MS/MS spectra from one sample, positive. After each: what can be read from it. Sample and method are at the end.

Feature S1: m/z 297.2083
(103.0560,43) <C8H7+>
(105.0723,46)
(107.0537,31)
(117.0715,52) <C9H9+>
(122.0388,54)
(131.0513,249)
(133.0655,115) <C9H9O+>
(137.0611,1000)
(138.0650,67)
(145.0664,100) <C10H9O+>
(147.0463,43)
(163.0768,285) <C10H11O2+>
(177.0941,93)
(227.1313,50)
Identity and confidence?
[M+H]+ of C17H28O4; a weak lead is [6]-Gingerdiol, CCCCCC(O)CC(O)CCc1ccc(O)c(OC)c1 or something close to it. Likely class: Phenols. Estimated probability 0.52. RT = 4.7 min.
Possible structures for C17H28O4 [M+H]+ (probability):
0.49 [6]-Gingerdiol, CCCCCC(O)CC(O)CCc1ccc(O)c(OC)c1
0.06 1-(4-hydroxy-3-methoxyphenyl)-6-methylnonane-3,5-diol, CCCC(C)C(O)CC(O)CCc1ccc(O)c(OC)c1
0.04 1-(4-hydroxy-3-methoxyphenyl)decane-5,5-diol, CCCCCC(O)(O)CCCCc1ccc(O)c(OC)c1
0.41 other

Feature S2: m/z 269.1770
(103.0562,116)
(117.0718,38)
(122.0382,68)
(123.0430,12)
(131.0507,353) <C9H7O+>
(132.0543,29)
(137.0614,1000)
(138.0647,76)
(145.0662,72) <C10H9O+>
(151.0773,14)
(159.0811,18)
(163.0772,182)
(164.0797,15)
(177.0925,45)
Best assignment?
[M+H]+ of C15H24O4; best candidate, uncertain: [4]-Gingerdiol, CCCC(O)CC(O)CCc1ccc(O)c(OC)c1. Likely class: Phenols. Estimated probability 0.57. RT = 4.7 min.
Possible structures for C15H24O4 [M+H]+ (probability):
0.57 [4]-Gingerdiol, CCCC(O)CC(O)CCc1ccc(O)c(OC)c1
0.03 4-(3-hydroxy-5-methoxyheptyl)-2-methoxyphenol, CCC(CC(O)CCc1ccc(O)c(OC)c1)OC
0.40 other

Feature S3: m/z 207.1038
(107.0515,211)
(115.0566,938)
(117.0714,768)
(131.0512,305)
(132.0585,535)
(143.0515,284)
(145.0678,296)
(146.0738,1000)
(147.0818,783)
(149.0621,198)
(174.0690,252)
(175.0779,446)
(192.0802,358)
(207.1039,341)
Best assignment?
Precursor loses CH4O to 175.0779. Low-mass fragments fit 117.0714 C9H9+. RT = 4.8 min

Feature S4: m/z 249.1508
(115.0561,148) <C9H7+>
(117.0717,463) <C9H9+>
(118.0751,37)
(137.0611,137)
(143.0509,135)
(145.0663,1000) <C10H9O+>
(146.0704,85)
(157.0666,40)
(161.0611,46) <C10H9O2+ (loss of C5H12O)>
(162.0693,373) <C10H10O2+•>
(163.0743,43)
(175.0772,61) <C11H11O2+ (loss of C4H10O)>
(177.0928,556) <C11H13O2+ (loss of C4H8O)>
(178.0965,49)
What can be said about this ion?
Likely Gingerol, CCCC(O)CC(=O)CCc1ccc(O)c(OC)c1 (C15H22O4, [M+H-H2O]+). Likely class: Phenols. Estimated probability 0.73. RT = 4.8 min.
Possible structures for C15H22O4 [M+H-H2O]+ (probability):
0.73 Gingerol, CCCC(O)CC(=O)CCc1ccc(O)c(OC)c1
0.27 other

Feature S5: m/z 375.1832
(103.0562,28)
(122.0376,33)
(131.0508,203) <C9H7O+>
(137.0613,1000)
(138.0649,85)
(145.0301,31)
(145.0666,58) <C10H9O+>
(153.0562,27)
(163.0773,149) <C10H11O2+>
(177.0565,47) <C10H9O3+>
(177.0928,72) <C11H13O2+>
(179.0723,79) <C10H11O3+>
(271.0985,23)
(297.1151,24)
Identity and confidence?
Likely Hexahydrocurcumin, COc1cc(CCC(=O)CC(O)CCc2ccc(O)c(OC)c2)ccc1O or a close isomer (C21H26O6, [M+H]+). Likely class: Diarylheptanoids. Estimated probability 0.87. RT = 4.9 min.
Possible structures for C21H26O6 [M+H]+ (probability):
0.36 Hexahydrocurcumin, COc1cc(CCC(=O)CC(O)CCc2ccc(O)c(OC)c2)ccc1O
0.03 COc1cc(CCC(=O)CC(O)CCc2ccc(O)c(CO)c2)ccc1O
0.61 other

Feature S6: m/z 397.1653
(122.0352,86)
(135.1170,68) <C10H15+>
(137.0616,1000)
(138.0646,145)
(161.0616,56) <C10H9O2+>
(187.0511,57)
(203.0707,85) <C12H11O3+>
(220.0372,57)
(237.0498,75)
(251.0635,198)
(312.1630,56)
(395.1494,159)
(395.2511,131)
(397.1647,642) <C21H26NaO6+ precursor>
Annotation?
Likely Hexahydrocurcumin, COc1cc(CCC(=O)CC(O)CCc2ccc(O)c(OC)c2)ccc1O (C21H26O6, [M+Na]+). Likely class: Diarylheptanoids. Estimated probability 0.86. RT = 4.9 min.
Possible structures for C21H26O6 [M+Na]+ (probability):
0.86 Hexahydrocurcumin, COc1cc(CCC(=O)CC(O)CCc2ccc(O)c(OC)c2)ccc1O
0.14 other

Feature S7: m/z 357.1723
(107.0514,240)
(123.0462,337)
(131.0511,170) <C9H7O+>
(137.0615,1000)
(145.0661,209) <C10H9O+>
(149.0610,146) <C9H9O2+>
(153.0562,235) <C8H9O3+>
(163.0779,200)
(167.0730,171)
(177.0916,245) <C11H13O2+>
(179.0725,108) <C10H11O3+>
(183.0823,106) <C13H11O+>
(193.0878,120) <C11H13O3+>
(215.1090,171) <C14H15O2+>
What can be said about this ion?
Tentative composition C21H25O5+. Estimated probability 0.73. RT = 4.9 min

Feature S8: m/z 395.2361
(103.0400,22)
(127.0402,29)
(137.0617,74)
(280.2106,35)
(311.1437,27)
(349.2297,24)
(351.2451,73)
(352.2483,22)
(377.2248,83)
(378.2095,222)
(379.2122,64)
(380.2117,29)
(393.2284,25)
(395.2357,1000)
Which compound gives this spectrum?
Low-mass fragments fit 127.0402 C6H7O3+, 103.0400 C4H7O3+. RT = 4.9 min

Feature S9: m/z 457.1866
(137.0615,395)
(138.0648,53)
(153.0562,298) <C8H9O3+>
(163.0777,58)
(177.0571,88)
(179.0723,140) <C10H11O3+>
(279.0548,47)
(397.1648,256) <C21H26NaO6+ (loss of C2H4O2)>
(398.1052,54)
(398.1689,75)
(413.1308,166)
(414.1329,59)
(431.1407,110)
(457.1863,1000) <C23H30NaO8+ precursor>
What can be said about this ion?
Tentative composition C23H30NaO8+. This scan alone may not settle the call. Estimated probability 0.68. RT = 5.0 min

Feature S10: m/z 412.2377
(119.0375,17)
(136.0636,1000) <C5H6N5+>
(137.0620,335)
(138.0655,28)
(412.2377,311) <C22H30N5O3+ precursor>
What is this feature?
[M+H]+ of C22H29N5O3; best candidate, uncertain: CCCCCC(CC(=O)CCc1ccc(O)c(OC)c1)n1cnc2c(N)ncnc21. Likely class: Imidazopyrimidines. Estimated probability 0.65. RT = 5.0 min.
Possible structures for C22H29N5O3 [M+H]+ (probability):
0.65 CCCCCC(CC(=O)CCc1ccc(O)c(OC)c1)n1cnc2c(N)ncnc21
0.35 other

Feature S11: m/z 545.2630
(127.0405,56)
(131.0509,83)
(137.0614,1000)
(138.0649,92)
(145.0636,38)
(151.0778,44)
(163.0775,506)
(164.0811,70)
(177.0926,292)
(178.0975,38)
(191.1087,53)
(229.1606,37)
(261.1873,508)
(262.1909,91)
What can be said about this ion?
Low-mass fragments fit 127.0405 C6H7O3+. RT = 5.0 min

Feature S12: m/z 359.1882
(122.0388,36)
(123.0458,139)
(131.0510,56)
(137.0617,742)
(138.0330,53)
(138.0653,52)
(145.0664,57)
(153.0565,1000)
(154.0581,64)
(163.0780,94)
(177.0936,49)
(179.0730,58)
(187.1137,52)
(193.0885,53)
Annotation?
Low-mass fragments fit 153.0565 C8H9O3+, 123.0458 C7H7O2+. RT = 5.0 min

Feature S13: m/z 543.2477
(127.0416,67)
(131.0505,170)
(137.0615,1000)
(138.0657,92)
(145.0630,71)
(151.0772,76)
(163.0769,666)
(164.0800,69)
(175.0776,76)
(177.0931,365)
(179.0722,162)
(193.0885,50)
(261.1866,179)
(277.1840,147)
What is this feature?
Low-mass fragments fit 151.0772 C9H11O2+. RT = 5.1 min

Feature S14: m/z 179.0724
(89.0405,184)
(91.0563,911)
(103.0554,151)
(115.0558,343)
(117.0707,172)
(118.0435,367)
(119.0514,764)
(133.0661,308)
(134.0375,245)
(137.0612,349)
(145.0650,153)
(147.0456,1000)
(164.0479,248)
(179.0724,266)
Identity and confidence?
Precursor loses C2H4O2 to 119.0514. Low-mass fragments fit 117.0707 C9H9+, 115.0558 C9H7+, 103.0554 C8H7+. RT = 5.1 min

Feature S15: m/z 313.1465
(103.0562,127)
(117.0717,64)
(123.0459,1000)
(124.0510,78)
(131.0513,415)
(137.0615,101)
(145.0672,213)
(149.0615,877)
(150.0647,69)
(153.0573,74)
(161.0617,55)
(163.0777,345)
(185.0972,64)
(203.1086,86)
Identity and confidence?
Low-mass fragments fit 123.0459 C7H7O2+, 117.0717 C9H9+. RT = 5.2 min

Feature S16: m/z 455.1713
(123.0460,410) <C7H7O2+>
(136.0649,81)
(137.0616,273)
(149.0616,249) <C9H9O2+>
(153.0562,161) <C8H9O3+>
(163.0780,101)
(179.0722,125) <C10H11O3+>
(335.1276,132)
(369.1044,97)
(395.1501,185) <C23H23O6+ (loss of C2H4O2)>
(396.1536,76)
(411.1150,81)
(429.1285,70)
(455.1720,1000) <C25H27O8+ precursor>
Identity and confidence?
Tentative composition C25H27O8+. Estimated probability 0.57. RT = 5.2 min

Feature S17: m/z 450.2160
(123.0459,693) <C7H7O2+>
(131.0509,147) <C9H7O+>
(137.0614,1000)
(149.0611,528) <C9H9O2+>
(153.0577,168) <C11H7N+•>
(161.0620,127) <C10H9O2+>
(163.0779,416)
(167.0728,893)
(179.0725,182) <C10H11O3+>
(193.0877,583) <C11H13O3+>
(203.1082,233) <C13H15O2+>
(207.1043,115) <C12H15O3+>
(217.1236,113) <C14H17O2+>
(313.1454,108) <C19H21O4+>
What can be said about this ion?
Ion C23H32NO8+, likely [M+NH4]+ of C23H28O8; structure open. Estimated probability 0.82. RT = 5.2 min

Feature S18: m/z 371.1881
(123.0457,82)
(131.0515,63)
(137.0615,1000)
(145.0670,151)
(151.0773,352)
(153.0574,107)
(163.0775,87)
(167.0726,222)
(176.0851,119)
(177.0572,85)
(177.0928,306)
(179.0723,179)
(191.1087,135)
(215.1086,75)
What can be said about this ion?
Low-mass fragments fit 151.0773 C9H11O2+, 123.0457 C7H7O2+. RT = 5.2 min

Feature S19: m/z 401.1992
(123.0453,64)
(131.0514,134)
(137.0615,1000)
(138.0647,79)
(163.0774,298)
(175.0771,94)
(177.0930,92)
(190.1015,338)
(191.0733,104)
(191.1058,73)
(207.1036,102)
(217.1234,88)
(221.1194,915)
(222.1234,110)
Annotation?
Low-mass fragments fit 123.0453 C7H7O2+. RT = 5.3 min

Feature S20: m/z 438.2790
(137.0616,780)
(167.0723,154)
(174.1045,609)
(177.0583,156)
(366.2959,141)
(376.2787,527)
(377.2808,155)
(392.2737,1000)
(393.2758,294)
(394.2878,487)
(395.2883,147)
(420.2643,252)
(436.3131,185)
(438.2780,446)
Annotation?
Low-mass fragments fit 167.0723 C9H11O3+. Ranked ion formulas (unconfirmed): C23H40N3O3S+ (71% of fragment height); C24H41NO4P+ (67% of fragment height). RT = 5.3 min

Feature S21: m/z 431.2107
(123.0451,70) <C7H7O2+>
(131.0525,101)
(133.0694,84) <C6H13OS+>
(137.0620,842)
(152.0728,79)
(161.0612,227) <C10H9O2+>
(163.0775,245) <C10H11O2+>
(167.0720,1000) <C9H11O3+>
(175.0785,89)
(179.0702,80)
(193.0882,670) <C11H13O3+>
(194.0914,76)
(346.2799,93)
(428.2812,71)
Annotation?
Tentative composition C22H31N4O3S+. This scan alone may not settle the call. Estimated probability 0.73. RT = 5.3 min

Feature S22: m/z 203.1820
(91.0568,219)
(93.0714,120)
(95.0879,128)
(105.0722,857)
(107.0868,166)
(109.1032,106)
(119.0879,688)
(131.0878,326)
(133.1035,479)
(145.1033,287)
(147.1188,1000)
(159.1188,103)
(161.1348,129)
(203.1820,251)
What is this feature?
Low-mass fragments fit 159.1188 C12H15+, 147.1188 C11H15+, 145.1033 C11H13+, 107.0868 C8H11+, 93.0714 C7H9+. RT = 5.4 min

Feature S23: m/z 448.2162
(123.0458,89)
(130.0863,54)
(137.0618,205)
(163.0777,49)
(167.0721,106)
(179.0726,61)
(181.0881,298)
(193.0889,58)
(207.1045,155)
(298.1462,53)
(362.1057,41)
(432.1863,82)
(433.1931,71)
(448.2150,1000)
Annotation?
Low-mass fragments fit 123.0458 C7H7O2+. RT = 5.4 min

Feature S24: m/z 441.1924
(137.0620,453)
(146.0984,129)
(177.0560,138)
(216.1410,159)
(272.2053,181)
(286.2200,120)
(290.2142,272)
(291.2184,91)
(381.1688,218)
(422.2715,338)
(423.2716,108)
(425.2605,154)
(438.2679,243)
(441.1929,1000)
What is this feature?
Low-mass fragments fit 146.0984 C10H12N+. RT = 5.4 min

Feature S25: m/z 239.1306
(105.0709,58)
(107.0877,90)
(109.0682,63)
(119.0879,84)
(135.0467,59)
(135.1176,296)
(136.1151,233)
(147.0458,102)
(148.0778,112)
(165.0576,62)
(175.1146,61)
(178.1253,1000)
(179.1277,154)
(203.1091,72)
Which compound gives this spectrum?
Low-mass fragments fit 135.1176 C10H15+, 105.0709 C8H9+. RT = 5.4 min

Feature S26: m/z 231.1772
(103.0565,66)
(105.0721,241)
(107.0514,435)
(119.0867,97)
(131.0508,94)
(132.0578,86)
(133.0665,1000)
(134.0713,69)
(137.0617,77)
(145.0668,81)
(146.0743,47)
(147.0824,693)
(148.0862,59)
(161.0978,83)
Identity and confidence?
Low-mass fragments fit 119.0867 C9H11+. RT = 5.4 min

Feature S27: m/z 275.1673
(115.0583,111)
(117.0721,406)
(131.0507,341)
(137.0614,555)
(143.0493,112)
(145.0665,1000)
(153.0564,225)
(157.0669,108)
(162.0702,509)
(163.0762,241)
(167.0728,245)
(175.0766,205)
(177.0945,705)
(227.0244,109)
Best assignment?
Low-mass fragments fit 153.0564 C8H9O3+. RT = 5.4 min

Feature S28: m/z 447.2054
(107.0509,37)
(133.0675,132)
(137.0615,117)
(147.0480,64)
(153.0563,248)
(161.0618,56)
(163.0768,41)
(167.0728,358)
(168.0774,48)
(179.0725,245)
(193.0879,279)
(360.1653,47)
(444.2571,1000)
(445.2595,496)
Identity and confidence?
Low-mass fragments fit 153.0563 C8H9O3+. RT = 5.5 min

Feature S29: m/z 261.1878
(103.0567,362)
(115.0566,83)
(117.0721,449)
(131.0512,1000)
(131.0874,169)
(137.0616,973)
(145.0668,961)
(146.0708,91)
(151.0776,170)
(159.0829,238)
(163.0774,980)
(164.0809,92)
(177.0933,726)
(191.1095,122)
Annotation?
Low-mass fragments fit 131.0874 C10H11+. RT = 5.5 min

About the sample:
Source given for the study: food metagenome
Acquired on: maXis
Extract: ethanol
Method: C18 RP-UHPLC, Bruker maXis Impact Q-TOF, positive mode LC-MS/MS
Material: food and beverage
Study: Global Foodomics dataset 3500
